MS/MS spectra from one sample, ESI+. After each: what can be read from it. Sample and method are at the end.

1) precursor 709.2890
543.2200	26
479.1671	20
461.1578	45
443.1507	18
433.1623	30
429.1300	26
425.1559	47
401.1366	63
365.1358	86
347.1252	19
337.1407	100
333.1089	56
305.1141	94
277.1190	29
Best ion formula, uncertain: C38H45O13+. This ion alone may not settle the call. RT 14.0 min.

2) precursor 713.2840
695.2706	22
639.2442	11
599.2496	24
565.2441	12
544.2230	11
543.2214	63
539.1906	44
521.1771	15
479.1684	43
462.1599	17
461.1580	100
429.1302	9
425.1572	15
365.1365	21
Ion C37H45O14+, likely [M+H]+ of C37H44O14; structure open. RT 10.8 min.

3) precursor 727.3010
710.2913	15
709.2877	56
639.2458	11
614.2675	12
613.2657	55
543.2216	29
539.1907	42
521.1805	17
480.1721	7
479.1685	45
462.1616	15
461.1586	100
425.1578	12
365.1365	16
[M+H]+ of C38H46O14; a weak lead is CC=C(C)C(=O)OC1C2(C)CC3(O)C1(O)C1OC4(C(C)C)OC15C1=CC(=O)OC(c6ccoc6)C1(C)CCC5(O4)C3(C)C2C(OC(C)=O)C(=O)OC or something close to it. RT 14.0 min.
Fragment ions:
  461.1586 C27H25O7+
  521.1805 C29H29O9+
  539.1907 C29H31O10+
  543.2216 C29H35O10+
  613.2657 C33H41O11+

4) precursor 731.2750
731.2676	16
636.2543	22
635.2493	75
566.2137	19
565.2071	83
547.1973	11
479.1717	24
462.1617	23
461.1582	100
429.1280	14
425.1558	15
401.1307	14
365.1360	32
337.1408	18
Best ion formula, uncertain: C40H43O13+. This ion alone may not settle the call. RT 13.4 min.
Fragment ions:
  461.1582 C27H25O7+
  547.1973 C31H31O9+
  565.2071 C31H33O10+
  566.2137 C31H34O10+•
  635.2493 C35H39O11+
  731.2676 C40H43O13+ precursor

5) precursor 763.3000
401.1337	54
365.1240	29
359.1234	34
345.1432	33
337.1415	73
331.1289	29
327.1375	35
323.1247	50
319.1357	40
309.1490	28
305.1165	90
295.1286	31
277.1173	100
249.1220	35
Best ion formula, uncertain: C41H47O14+. A better scan would help confirm this. RT 10.7 min.

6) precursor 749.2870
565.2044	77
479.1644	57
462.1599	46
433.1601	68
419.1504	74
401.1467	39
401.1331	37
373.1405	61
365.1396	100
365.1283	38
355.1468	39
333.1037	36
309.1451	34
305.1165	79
Best ion formula, uncertain: C40H45O14+. A better scan would help confirm this. RT 13.5 min.

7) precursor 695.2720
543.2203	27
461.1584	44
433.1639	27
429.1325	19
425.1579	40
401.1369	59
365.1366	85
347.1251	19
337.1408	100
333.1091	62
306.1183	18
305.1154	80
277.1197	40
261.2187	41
Ion formula C37H43O13+; adduct and structure open. This ion alone may not settle the call. RT 10.7 min.

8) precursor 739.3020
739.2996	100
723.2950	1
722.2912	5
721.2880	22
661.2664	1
Best ion formula, uncertain: C39H47O14+. RT 10.0 min.

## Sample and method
Organism or sample type: Swietenia macrophylla
MS platform: Xevo G2-S QTof
Extract: dichloromethane extract, C18 SPE cleaned
Material: leaves
Method: UPLC Xevo G2-S QTof, ESI positive, DDA, BEH C18
Dataset: Propagating annotations of molecular networks using isolated standard: The case study of the Swietenia macrophylla
Repository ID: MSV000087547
